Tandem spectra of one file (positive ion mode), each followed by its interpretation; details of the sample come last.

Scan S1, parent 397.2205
peakList = [(79.0544,17,"C6H7+"),(81.0700,14,"C6H9+"),(83.0493,4),(83.0856,23,"C6H11+"),(91.0542,2),(93.0699,10,"C7H9+"),(95.0857,3),(97.1012,90,"C7H13+"),(107.0854,29,"C8H11+"),(109.1012,10,"C8H13+"),(111.0804,4,"C7H11O+"),(117.0700,5,"C9H9+"),(123.0803,2),(125.0960,100,"C8H13O+"),(135.0803,13,"C9H11O+"),(143.1067,6,"C8H15O2+"),(153.0910,16,"C9H13O2+"),(171.1014,17,"C9H15O3+"),(189.1120,67,"C9H17O4+"),(227.1278,31,"C12H19O4+"),(245.1382,19,"C12H21O5+"),(379.2085,3),(397.2201,57,"C21H33O7+ (precursor)")]
Result: Tentative composition C21H33O7+. This ion alone may not settle the call. (p = 0.60). It comes off at 4.3 min.

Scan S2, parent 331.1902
peakList = [(145.0647,7,"C10H9O+"),(157.0646,3),(157.1010,4,"C12H13+"),(159.0805,3),(159.1164,2),(161.0961,3),(165.0698,3),(171.0805,8,"C12H11O+"),(183.0801,3),(185.0953,2),(203.1064,100,"C13H15O2+"),(211.0757,5),(215.1065,10,"C14H15O2+"),(227.1431,7,"C16H19O+"),(228.0785,2),(229.1224,2),(253.0866,2),(256.0740,2),(267.1747,3),(271.0969,3),(285.1842,7,"C19H25O2+ loss of CH2O2"),(313.1785,5,"C20H25O3+ loss of H2O"),(331.1896,62,"C20H27O4+ (precursor)")]
Result: Tentatively 15-Hydroxy-7-oxodehydroabietic acid, CC(C)(O)c1ccc2c(c1)C(=O)CC1C(C)(C(=O)O)CCCC21C or a related isomer (C20H26O4, [M+H]+). (p = 0.57). It comes off at 4.3 min.
Structure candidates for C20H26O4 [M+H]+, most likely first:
15-Hydroxy-7-oxodehydroabietic acid, CC(C)(O)c1ccc2c(c1)C(=O)CC1C(C)(C(=O)O)CCCC21C: 0.40
something else: 0.60

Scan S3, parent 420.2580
peakList = [(81.0701,8,"C6H9+"),(83.0856,30,"C6H11+"),(93.0700,10,"C7H9+"),(95.0855,87,"C7H11+"),(97.1011,36,"C7H13+"),(107.0855,14,"C8H11+"),(109.1012,20,"C8H13+"),(111.0804,13,"C7H11O+"),(119.0860,6,"C9H11+"),(123.0802,10,"C8H11O+"),(125.0961,57,"C8H13O+"),(135.0806,7,"C9H11O+"),(141.0906,8,"C8H13O2+"),(153.0907,7,"C9H13O2+"),(157.0863,10,"C8H13O3+"),(159.1016,21,"C8H15O3+"),(171.1011,6,"C9H15O3+"),(173.1173,11,"C9H17O3+"),(175.0962,11,"C8H15O4+"),(189.1117,57,"C9H17O4+"),(213.1120,23,"C11H17O4+"),(215.1281,51,"C11H19O4+"),(227.1277,100,"C12H19O4+"),(229.1438,15,"C12H21O4+"),(231.1230,21,"C11H19O5+"),(245.1385,49,"C12H21O5+"),(385.2222,87,"C20H33O7+ loss of H2O + NH3"),(402.2347,6)]
Result: Tentative composition C20H38NO8+. It comes off at 4.4 min.

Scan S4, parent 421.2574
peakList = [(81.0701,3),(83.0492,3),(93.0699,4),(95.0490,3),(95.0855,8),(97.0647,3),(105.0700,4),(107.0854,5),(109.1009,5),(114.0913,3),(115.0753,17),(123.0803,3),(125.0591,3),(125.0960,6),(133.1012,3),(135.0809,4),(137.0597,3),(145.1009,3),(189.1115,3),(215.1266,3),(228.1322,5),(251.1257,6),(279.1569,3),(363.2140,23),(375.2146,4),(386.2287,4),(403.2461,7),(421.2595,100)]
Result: Mass differences fit H2O to 403.2461, C2H6O to 375.2146. Fragments with one fitting formula: 145.1009 C11H13+, 135.0809 C9H11O+, 133.1012 C10H13+, 125.0960 C8H13O+, 123.0803 C8H11O+, 115.0753 C6H11O2+, 114.0913 C6H12NO+, 109.1009 C8H13+, 107.0854 C8H11+, 105.0700 C8H9+, 97.0647 C6H9O+, 95.0855 C7H11+, 95.0490 C6H7O+, 93.0699 C7H9+, 83.0492 C5H7O+, 81.0701 C6H9+. No formula scored well. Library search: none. It comes off at 4.4 min.

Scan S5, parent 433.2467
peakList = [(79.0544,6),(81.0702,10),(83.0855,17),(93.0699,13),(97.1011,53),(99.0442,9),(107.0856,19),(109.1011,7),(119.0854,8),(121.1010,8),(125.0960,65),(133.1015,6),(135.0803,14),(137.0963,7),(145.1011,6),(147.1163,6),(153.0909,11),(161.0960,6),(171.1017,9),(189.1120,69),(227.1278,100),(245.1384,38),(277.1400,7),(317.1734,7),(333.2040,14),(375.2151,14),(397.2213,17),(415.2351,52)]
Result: Reads as magnesium adduct ion (MgC18H39N3O5S+). (p = 0.54). It comes off at 4.4 min.

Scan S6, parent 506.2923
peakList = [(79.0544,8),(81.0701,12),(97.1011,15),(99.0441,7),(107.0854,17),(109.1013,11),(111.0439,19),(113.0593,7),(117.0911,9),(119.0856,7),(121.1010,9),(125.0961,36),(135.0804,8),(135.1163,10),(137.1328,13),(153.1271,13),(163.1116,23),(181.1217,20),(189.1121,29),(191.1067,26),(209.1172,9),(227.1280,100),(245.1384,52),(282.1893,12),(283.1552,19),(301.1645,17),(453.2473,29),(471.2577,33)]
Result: Fragments with one fitting formula: 163.1116 C11H15O+, 137.1328 C10H17+, 135.1163 C10H15+, 135.0804 C9H11O+, 125.0961 C8H13O+, 121.1010 C9H13+, 119.0856 C9H11+, 117.0911 C6H13O2+, 111.0439 C6H7O2+, 109.1013 C8H13+, 107.0854 C8H11+, 99.0441 C5H7O2+, 97.1011 C7H13+, 81.0701 C6H9+, 79.0544 C6H7+. Formula candidates: C28H44NO5S+ 0.35. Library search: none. It comes off at 4.4 min.

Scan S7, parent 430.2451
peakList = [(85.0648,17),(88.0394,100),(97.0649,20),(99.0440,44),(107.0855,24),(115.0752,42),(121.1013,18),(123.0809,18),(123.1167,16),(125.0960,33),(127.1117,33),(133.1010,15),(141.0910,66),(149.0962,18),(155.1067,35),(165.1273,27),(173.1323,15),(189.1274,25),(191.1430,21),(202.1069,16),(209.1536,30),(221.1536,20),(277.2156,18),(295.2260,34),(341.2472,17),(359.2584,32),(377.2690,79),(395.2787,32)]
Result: Fragments with one fitting formula: 173.1323 C13H17+, 165.1273 C11H17O+, 155.1067 C9H15O2+, 149.0962 C10H13O+, 141.0910 C8H13O2+, 133.1010 C10H13+, 127.1117 C8H15O+, 125.0960 C8H13O+, 123.1167 C9H15+, 123.0809 C8H11O+, 121.1013 C9H13+, 115.0752 C6H11O2+, 107.0855 C8H11+, 99.0440 C5H7O2+, 97.0649 C6H9O+, 88.0394 C3H6NO2+, 85.0648 C5H9O+. No formula scored well. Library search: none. It comes off at 4.4 min.

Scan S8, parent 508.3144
peakList = [(101.0596,26,"C5H9O2+"),(102.1259,5),(108.8946,6),(109.1011,8,"C8H13+"),(111.0442,55,"C6H7O2+"),(125.0957,9,"C8H13O+"),(129.0546,64,"C6H9O3+"),(147.0651,46,"C6H11O4+"),(171.1020,6,"C9H15O3+"),(183.1013,21,"C10H15O3+"),(189.1123,7,"C9H17O4+"),(201.1119,100,"C10H17O4+ (*C(=O)CCCCC(=O)OCCCCO)"),(227.1265,8),(301.7119,6),(327.2248,7),(329.1598,14),(401.2177,12)]
Result: Likely O=C(CCCCC(=O)OCCCCOC(=O)CCCCC(=O)OCCCCO)OCCCCO (C24H42O10, [M+NH4]+). Class: Carboxylic acids and derivatives. (p = 0.77). It comes off at 4.4 min.
Structure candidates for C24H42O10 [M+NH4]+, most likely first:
O=C(CCCCC(=O)OCCCCOC(=O)CCCCC(=O)OCCCCO)OCCCCO: 0.77
something else: 0.23

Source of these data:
Source given for the study: Homo sapiens
Mass spectrometer: Q Exactive
Setting: house
Material: surface swab
Extract: ethanol
Dataset: Homechem LCMS data
Keywords: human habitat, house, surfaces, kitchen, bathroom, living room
